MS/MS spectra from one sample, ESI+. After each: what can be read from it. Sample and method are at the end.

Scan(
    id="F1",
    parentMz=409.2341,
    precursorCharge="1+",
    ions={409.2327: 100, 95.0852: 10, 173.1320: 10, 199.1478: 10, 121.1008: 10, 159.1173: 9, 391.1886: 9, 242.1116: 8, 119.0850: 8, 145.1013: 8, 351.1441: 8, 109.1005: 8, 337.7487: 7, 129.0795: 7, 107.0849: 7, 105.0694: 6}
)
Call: C24H34NaO4+; most likely C24H34O4 as [M+Na]+. No structure assigned. (p = 0.78). Retention time: 4.8 min.
Peaks:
95.0852 C7H11+
105.0694 C8H9+
107.0849 C8H11+
109.1005 C8H13+
119.0850 C9H11+
121.1008 C9H13+
145.1013 C11H13+
159.1173 C12H15+
173.1320 C13H17+
199.1478 C15H19+
409.2327 C24H34NaO4+ precursor
Chance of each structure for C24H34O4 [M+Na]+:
Algestone acetonide, CC(=O)C12OC(C)(C)OC1CC1C3CCC4=CC(=O)CCC4(C)C3CCC12C 0.33
something else 0.67

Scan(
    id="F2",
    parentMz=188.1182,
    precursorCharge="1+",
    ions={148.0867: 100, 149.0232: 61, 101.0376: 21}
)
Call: C11H14N3+; most likely C11H13N3 as [M+H]+. No structure assigned. (p = 0.81). Retention time: 9.2 min.
Peaks:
101.0376 C8H5+ (loss of C3H9N3)
148.0867 C8H10N3+ (loss of C3H4)

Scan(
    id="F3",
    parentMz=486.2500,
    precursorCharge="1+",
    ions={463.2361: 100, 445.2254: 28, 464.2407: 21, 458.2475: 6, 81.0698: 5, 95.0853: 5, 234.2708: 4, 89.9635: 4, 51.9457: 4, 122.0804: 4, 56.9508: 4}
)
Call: Low-mass fragments fit 95.0853 C7H11+, 81.0698 C6H9+. No confident formula. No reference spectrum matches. Retention time: 4.9 min.

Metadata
Organism or sample type: Rattus
Instrument: Q Exactive
Preparation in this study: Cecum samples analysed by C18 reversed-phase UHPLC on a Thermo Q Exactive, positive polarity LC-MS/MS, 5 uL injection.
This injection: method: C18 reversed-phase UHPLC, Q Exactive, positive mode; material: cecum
Dataset: SEED - Rat Cecum
